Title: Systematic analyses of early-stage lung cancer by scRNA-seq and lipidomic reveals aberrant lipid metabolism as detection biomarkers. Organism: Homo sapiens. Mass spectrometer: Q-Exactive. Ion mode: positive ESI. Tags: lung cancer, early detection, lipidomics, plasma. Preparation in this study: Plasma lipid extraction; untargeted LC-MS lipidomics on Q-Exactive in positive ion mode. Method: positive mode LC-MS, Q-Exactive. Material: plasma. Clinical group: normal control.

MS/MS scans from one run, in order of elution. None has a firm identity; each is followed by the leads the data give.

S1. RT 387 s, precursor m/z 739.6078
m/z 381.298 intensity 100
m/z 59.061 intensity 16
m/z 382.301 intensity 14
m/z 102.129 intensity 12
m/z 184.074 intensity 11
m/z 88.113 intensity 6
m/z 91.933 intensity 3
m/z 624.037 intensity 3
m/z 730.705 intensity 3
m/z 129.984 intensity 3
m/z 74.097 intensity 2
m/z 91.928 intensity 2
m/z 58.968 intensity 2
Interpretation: Best ion formula, uncertain: C42H84NaO8+. Confidence 0.88.
Fragment ions: 381.298 C21H42NaO4+

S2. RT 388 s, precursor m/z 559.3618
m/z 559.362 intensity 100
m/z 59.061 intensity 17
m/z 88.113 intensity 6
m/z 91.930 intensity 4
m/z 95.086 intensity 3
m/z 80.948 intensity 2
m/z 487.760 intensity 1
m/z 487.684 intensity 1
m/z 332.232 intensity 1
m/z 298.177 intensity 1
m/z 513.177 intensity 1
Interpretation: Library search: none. Formula: undetermined. By mass alone: 95.086 C7H11+, 88.113 C5H14N+, 59.061 C2H7N2+.

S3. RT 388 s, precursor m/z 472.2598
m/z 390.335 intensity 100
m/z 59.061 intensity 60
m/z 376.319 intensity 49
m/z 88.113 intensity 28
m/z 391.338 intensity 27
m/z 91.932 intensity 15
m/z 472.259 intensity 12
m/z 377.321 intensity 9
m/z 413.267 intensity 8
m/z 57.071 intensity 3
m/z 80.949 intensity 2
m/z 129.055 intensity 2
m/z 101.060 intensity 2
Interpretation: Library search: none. Formula: undetermined. By mass alone: 88.113 C5H14N+, 59.061 C2H7N2+.

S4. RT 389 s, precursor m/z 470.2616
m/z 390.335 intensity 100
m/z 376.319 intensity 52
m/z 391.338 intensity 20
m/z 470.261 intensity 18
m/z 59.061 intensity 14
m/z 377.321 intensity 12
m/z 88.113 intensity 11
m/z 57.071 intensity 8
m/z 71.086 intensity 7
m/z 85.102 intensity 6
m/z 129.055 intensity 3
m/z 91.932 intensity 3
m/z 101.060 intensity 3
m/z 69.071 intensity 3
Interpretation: Best ion formula, uncertain: C23H46BrNNaO2+. Confidence 0.66.
Structure candidates for C23H46BrNO2 [M+Na]+, most likely first: 0.07 23-bromo-N-hydroxytricosanamide, O=C(CCCCCCCCCCCCCCCCCCCCCCBr)NO; 0.03 N-bromo-N-hydroxytricosanamide, CCCCCCCCCCCCCCCCCCCCCCC(=O)N(O)Br; 0.90 other
Fragment ions: 470.261 precursor; 390.335 C23H45NNaO2+ (HBr lost); 376.319 C22H43NNaO2+ (CH3Br lost); 88.113 C5H14N+; 85.102 C6H13+; 71.086 C5H11+; 57.071 C4H9+

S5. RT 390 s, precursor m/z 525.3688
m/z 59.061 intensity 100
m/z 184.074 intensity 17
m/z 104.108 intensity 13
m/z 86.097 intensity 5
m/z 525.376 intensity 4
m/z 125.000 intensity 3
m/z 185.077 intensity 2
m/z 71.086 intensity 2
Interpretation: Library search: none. Ranked ion formulas (unconfirmed): C25H54N2O7P+ (score 0.11, explains 96%). By mass alone: 104.108 C5H14NO+, 59.061 C2H7N2+.

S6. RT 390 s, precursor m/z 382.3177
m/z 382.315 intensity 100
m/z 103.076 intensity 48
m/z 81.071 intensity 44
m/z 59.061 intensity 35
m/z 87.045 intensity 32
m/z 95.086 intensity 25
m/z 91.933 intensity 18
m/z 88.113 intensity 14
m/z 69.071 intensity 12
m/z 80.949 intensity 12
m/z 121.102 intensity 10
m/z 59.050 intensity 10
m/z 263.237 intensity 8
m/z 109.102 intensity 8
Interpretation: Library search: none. Ranked ion formulas (unconfirmed): C20H40N5O2+ (score 0.10, explains 86%). By mass alone: 121.102 C9H13+, 109.102 C8H13+, 95.086 C7H11+, 88.113 C5H14N+, 87.045 C4H7O2+, 81.071 C6H9+, 69.071 C5H9+, 59.061 C2H7N2+, 59.050 C3H7O+.

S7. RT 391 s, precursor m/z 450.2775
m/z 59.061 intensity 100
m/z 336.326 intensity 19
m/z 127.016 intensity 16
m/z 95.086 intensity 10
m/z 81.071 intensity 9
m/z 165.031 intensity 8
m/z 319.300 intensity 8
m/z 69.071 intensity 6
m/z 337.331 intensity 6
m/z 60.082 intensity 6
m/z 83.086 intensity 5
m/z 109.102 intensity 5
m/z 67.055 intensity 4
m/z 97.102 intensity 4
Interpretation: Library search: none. Formula: undetermined. By mass alone: 95.086 C7H11+, 83.086 C6H11+, 81.071 C6H9+, 69.071 C5H9+, 60.082 C3H10N+, 59.061 C2H7N2+.

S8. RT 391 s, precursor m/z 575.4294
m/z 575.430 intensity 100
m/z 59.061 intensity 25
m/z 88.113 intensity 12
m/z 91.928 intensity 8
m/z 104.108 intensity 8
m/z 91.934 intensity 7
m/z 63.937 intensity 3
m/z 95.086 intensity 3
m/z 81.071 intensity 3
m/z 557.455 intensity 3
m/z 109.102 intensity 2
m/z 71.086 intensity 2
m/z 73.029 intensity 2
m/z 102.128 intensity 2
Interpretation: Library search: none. Formula: undetermined. By mass alone: 109.102 C8H13+, 104.108 C5H14NO+, 102.128 C6H16N+, 95.086 C7H11+, 88.113 C5H14N+, 81.071 C6H9+, 73.029 C3H5O2+, 71.086 C5H11+, 59.061 C2H7N2+. Often a marker: 104.108 (choline); isomers are possible.
